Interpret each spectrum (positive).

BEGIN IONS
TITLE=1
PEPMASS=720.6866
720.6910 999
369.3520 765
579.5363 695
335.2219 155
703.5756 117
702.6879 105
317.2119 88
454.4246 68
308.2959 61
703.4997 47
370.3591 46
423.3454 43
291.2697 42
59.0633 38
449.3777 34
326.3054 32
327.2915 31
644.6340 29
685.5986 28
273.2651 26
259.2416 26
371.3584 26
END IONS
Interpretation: Tentative formulas, best first: C46H90NO4+, score 0.69. If C46H90NO4+: main product ions: 579.5363 C37H71O4+, 454.4246 C28H56NO3+, 423.3454 C26H47O4+, 369.3520 C27H45+, 327.2915 C20H39O3+, 326.3054 C20H40NO2+, 308.2959 C20H38NO+, 291.2697 C20H35O+. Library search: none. It comes off at 8.7 min.

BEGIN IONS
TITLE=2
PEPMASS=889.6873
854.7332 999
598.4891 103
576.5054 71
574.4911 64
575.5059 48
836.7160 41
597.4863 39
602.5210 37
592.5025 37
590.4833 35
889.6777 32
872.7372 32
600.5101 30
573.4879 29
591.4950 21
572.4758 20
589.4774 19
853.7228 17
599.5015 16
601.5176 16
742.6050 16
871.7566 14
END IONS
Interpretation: Composition C55H94NaO7+; not identified further. This ion alone may not settle the call. Much of the strong signal is not assigned to this ion. It comes off at 9.0 min.

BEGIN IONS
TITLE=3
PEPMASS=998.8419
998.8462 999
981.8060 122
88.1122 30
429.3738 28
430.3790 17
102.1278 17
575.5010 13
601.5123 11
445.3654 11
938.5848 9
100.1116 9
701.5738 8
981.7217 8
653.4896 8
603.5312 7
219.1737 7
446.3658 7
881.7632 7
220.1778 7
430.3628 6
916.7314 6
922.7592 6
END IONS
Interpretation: Small ions: 102.1278 C6H16N+, 100.1116 C6H14N+, 88.1122 C5H14N+. No confident formula. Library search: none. It comes off at 9.1 min.

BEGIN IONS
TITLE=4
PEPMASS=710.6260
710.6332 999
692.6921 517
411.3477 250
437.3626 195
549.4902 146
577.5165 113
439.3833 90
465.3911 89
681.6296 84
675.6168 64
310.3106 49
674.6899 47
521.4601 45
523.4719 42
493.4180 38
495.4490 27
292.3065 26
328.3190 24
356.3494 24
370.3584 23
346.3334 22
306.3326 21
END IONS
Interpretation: Composition C43H84NO6+; not identified further. It comes off at 9.2 min.
Peaks: m/z 710.6332 C43H84NO6+ (precursor); m/z 675.6168 C43H81NO4+•; m/z 577.5165 C37H69O4+; m/z 549.4902 C35H65O4+; m/z 523.4719 C33H63O4+; m/z 521.4601 C33H61O4+; m/z 465.3911 C29H53O4+; m/z 437.3626 C27H49O4+; m/z 411.3477 C25H47O4+; m/z 346.3334 C20H44NO3+; m/z 310.3106 C20H40NO+

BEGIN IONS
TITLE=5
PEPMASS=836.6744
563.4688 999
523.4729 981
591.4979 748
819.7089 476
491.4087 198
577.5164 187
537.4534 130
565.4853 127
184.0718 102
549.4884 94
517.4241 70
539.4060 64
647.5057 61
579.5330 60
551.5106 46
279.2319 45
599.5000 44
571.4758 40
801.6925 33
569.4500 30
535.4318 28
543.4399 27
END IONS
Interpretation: Best ion formula, uncertain: C53H90NO6+. It comes off at 9.2 min.
Peaks: m/z 647.5057 C43H67O4+; m/z 599.5000 C39H67O4+; m/z 591.4979 C37H67O5+; m/z 579.5330 C37H71O4+; m/z 577.5164 C37H69O4+; m/z 565.4853 C35H65O5+; m/z 563.4688 C35H63O5+; m/z 549.4884 C35H65O4+; m/z 537.4534 C33H61O5+; m/z 523.4729 C33H63O4+; m/z 517.4241 C33H57O4+; m/z 491.4087 C31H55O4+; m/z 279.2319 C18H31O2+

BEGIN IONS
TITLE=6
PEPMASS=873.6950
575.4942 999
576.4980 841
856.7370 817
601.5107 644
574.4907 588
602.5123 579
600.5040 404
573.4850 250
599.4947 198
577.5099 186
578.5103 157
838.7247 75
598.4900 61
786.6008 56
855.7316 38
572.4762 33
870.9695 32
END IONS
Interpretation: Composition C55H94NaO6+; not identified further. This ion alone may not settle the call. It comes off at 10.0 min.

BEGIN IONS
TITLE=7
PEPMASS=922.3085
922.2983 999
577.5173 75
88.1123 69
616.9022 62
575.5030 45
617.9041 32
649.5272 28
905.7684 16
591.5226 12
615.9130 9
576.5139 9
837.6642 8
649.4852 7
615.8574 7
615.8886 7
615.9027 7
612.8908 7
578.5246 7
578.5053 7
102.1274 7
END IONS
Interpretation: Small ions: 102.1274 C6H16N+, 88.1123 C5H14N+. No confident formula. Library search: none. It comes off at 10.5 min.

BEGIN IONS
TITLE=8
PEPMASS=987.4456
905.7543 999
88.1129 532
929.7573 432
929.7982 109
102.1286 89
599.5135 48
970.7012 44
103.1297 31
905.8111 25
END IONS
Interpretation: Small ions: 102.1286 C6H16N+, 88.1129 C5H14N+. No confident formula. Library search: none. It comes off at 10.5 min.

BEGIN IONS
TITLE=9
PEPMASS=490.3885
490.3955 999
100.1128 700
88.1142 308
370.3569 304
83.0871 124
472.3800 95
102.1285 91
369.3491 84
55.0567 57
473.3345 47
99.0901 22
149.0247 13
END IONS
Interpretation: Small ions: 102.1285 C6H16N+, 100.1128 C6H14N+. No confident formula. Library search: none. It comes off at 10.5 min.

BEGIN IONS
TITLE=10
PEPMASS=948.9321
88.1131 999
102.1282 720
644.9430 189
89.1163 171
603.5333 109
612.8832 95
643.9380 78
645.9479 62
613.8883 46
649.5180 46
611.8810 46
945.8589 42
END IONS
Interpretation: Small ions: 102.1282 C6H16N+, 88.1131 C5H14N+. No confident formula. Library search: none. It comes off at 10.6 min.

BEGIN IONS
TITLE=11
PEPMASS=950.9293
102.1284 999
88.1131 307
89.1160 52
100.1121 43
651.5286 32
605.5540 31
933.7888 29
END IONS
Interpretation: Small ions: 102.1284 C6H16N+, 88.1131 C5H14N+. No confident formula. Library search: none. It comes off at 10.8 min.

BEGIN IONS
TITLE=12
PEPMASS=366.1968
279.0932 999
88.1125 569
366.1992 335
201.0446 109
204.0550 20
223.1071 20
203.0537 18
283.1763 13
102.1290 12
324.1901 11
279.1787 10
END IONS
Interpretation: Tentative formulas, best first: C25H24N3+, score 0.56. If C25H24N3+: peaks explained: 279.0932 C20H11N2+, 88.1125 C5H14N+. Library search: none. It comes off at 12.6 min.

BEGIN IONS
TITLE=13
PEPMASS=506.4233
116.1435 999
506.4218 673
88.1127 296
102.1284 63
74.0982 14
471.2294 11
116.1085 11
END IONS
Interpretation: Tentative formulas, best first: C31H56NO4+, score 0.51. Top candidate: [M+H]+ of C31H55NO4. If C31H56NO4+: peaks explained: 116.1435 C7H18N+, 102.1284 C6H16N+, 88.1127 C5H14N+. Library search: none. It comes off at 13.4 min.

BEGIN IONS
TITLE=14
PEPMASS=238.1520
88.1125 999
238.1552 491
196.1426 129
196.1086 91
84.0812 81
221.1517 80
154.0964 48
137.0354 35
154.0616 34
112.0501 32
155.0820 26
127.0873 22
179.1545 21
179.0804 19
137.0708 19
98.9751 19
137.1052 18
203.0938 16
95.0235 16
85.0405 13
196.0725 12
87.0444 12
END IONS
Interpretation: Small ions: 88.1125 C5H14N+, 84.0812 C5H10N+. No confident formula. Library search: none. It comes off at 15.7 min.

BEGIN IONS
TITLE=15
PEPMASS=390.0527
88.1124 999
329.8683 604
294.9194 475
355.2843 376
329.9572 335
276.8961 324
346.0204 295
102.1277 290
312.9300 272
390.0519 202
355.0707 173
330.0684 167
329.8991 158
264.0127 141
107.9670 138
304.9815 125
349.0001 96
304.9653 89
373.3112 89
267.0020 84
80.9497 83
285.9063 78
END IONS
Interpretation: Small ions: 102.1277 C6H16N+, 88.1124 C5H14N+. No confident formula. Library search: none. It comes off at 16.6 min.

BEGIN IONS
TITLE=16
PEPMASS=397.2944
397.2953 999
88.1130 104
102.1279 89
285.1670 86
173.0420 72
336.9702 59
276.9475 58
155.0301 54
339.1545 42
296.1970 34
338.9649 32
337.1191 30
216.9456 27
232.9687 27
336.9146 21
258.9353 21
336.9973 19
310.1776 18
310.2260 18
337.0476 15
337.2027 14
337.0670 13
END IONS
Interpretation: Small ions: 102.1279 C6H16N+, 88.1130 C5H14N+. No confident formula. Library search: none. It comes off at 17.0 min.

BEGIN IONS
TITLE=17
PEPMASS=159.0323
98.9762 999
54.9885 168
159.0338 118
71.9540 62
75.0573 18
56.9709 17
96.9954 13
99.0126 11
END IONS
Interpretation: Likely inorganic or metal-containing ion. It comes off at 18.0 min.

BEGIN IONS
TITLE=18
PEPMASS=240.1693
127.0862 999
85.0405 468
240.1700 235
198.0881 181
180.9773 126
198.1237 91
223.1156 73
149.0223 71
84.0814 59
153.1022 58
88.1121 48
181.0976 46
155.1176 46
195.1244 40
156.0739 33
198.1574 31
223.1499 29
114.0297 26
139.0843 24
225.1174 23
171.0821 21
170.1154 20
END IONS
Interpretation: Small ions: 84.0814 C5H10N+. No confident formula. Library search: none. It comes off at 18.1 min.

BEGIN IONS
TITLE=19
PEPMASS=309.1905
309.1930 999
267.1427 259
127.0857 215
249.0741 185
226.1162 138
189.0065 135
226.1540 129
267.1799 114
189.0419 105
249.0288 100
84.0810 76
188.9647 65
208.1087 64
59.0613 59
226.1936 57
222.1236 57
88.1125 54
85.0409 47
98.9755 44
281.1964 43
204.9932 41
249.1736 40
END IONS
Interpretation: Precursor loses CO to 281.1964, C2H2O to 267.1799, C3H6 to 267.1427. Small ions: 88.1125 C5H14N+, 84.0810 C5H10N+, 59.0613 C2H7N2+. No confident formula. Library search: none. It comes off at 19.1 min.

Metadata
Organism or sample type: Rattus norvegicus
Strain: low responder to training (LRT)
Time: 106 week of age
Material: plasma
Sex: Female
Treatment: untrained control
Method: RP LC-QTOF
Dataset: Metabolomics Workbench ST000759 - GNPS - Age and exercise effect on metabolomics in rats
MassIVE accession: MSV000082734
